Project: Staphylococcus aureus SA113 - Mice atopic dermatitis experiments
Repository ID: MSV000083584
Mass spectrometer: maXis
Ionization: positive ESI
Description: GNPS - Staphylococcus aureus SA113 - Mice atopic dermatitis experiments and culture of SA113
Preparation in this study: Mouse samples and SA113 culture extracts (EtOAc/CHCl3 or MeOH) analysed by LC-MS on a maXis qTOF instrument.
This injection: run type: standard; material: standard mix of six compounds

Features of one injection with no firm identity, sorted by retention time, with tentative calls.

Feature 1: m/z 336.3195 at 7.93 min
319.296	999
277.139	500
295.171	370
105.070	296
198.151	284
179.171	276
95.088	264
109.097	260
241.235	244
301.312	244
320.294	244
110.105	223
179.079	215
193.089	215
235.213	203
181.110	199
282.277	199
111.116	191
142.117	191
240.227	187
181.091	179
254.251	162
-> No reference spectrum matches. No confident formula. Precursor loses NH3 to 319.296. Fragments with one fitting formula: 111.116 C8H15+.

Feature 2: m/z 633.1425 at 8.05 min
633.151	999	C27H30NaO16+ precursor
373.103	46	C21H18NaO5+
371.101	33	C16H19O10+
357.071	32	C20H14NaO5+
372.100	23
223.066	22
374.092	17
299.068	15
355.070	15
375.094	15
225.063	14	C7H13O8+
448.120	12
446.120	11
447.112	11
297.082	10
224.071	10
288.005	10
358.062	10
356.077	7
226.042	6
334.217	6
322.172	5
-> Ion formula probably C27H30NaO16+. A better scan would help confirm this.

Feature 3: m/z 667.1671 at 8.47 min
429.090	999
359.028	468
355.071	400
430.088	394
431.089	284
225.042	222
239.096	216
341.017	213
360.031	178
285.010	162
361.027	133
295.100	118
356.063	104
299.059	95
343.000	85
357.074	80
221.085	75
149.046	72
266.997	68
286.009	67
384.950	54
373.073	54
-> Reads as siloxane background ion.

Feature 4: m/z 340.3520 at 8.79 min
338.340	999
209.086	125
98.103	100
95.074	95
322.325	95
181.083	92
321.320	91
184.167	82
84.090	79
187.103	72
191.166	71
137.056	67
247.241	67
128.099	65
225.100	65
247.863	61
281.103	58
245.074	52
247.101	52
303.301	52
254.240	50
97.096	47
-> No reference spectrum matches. Tentative formulas, best first: C22H46NO+ (score 0.09, explains 26%).

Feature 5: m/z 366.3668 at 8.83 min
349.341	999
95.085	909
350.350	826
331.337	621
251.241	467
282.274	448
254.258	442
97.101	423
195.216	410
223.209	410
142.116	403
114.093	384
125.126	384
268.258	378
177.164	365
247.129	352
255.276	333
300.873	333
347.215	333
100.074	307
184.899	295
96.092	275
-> Ion formula probably C24H48NO+. A better scan would help confirm this.

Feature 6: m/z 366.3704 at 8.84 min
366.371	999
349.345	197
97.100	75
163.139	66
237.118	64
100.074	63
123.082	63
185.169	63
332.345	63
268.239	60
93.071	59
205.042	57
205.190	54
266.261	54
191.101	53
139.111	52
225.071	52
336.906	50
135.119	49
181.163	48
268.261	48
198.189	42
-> Tentatively the lipid FA 24:1 amide (C24H47NO, [M+H]+).

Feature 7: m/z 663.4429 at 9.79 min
495.265	999	C30H40O4P+
439.201	961	C26H32O4P+
327.078	765
383.140	751	C22H24O4P+
607.387	631	C38H56O4P+
551.323	395
608.380	349
440.212	245
496.270	245
552.328	226
384.147	217
251.048	190
495.217	145
497.271	141
137.059	125
328.078	103
609.363	93
551.280	91
473.100	65
181.002	62
385.152	61
136.029	59
-> [M+H]+ of C42H63O4P; best candidate, uncertain: Tris(2,4-di-tert-butylphenyl)phosphate, CC(C)(C)c1ccc(OP(=O)(Oc2ccc(C(C)(C)C)cc2C(C)(C)C)Oc2ccc(C(C)(C)C)cc2C(C)(C)C)c(C(C)(C)C)c1. A better scan would help confirm this.
Possible structures for C42H63O4P [M+H]+ (probability): Tris(2,4-di-tert-butylphenyl)phosphate, CC(C)(C)c1ccc(OP(=O)(Oc2ccc(C(C)(C)C)cc2C(C)(C)C)Oc2ccc(C(C)(C)C)cc2C(C)(C)C)c(C(C)(C)C)c1, p=0.67; none of these, p=0.33
